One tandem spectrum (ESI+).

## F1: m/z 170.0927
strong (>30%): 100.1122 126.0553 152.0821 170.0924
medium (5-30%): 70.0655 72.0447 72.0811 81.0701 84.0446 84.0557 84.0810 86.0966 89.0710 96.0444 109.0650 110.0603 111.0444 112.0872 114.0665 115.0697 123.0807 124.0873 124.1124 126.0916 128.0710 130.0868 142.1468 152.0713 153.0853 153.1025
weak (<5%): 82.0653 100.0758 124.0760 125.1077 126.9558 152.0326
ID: Likely formula C7H11N3O2 ([M+H]+, ion C7H12N3O2+). tR 0.3 min.
Annotated peaks: 170.0924: C7H12N3O2+ precursor; 152.0821: C7H10N3O+ loss of H2O; 130.0868: C6H12NO2+ loss of CN2; 128.0710: C6H10NO2+ loss of CH2N2; 126.0553: C6H8NO2+ loss of CH4N2; 124.0873: C6H10N3+ loss of CH2O2; 114.0665: C4H8N3O+ loss of C3H4O; 112.0872: C5H10N3+ loss of C2H2O2; 111.0444: C6H7O2+ loss of CH5N3; 110.0603: C6H8NO+ loss of CH4N2O; 100.0758: C5H10NO+ loss of C2H2N2O; 96.0444: C5H6NO+ loss of C2H6N2O; 89.0710: C3H9N2O+ loss of C4H3NO; 86.0966: C5H12N+ loss of C2N2O2; 84.0810: C5H10N+ loss of C2H2N2O2; 84.0557: C3H6N3+ loss of C4H6O2; 84.0446: C4H6NO+ loss of C3H6N2O; 82.0653: C5H8N+ loss of C2H4N2O2; 81.0701: C6H9+ loss of CH3N3O2; 72.0811: C4H10N+ loss of C3H2N2O2; 72.0447: C3H6NO+ loss of C4H6N2O; 70.0655: C4H8N+

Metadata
Organism or sample type: Mus musculus
Mass spectrometer: Q Exactive
Sample metadata: material: feces; treatment: mono-colonized with Paraprevotella clara
Dataset: Mono-Colonized GF Reporter Mice
Repository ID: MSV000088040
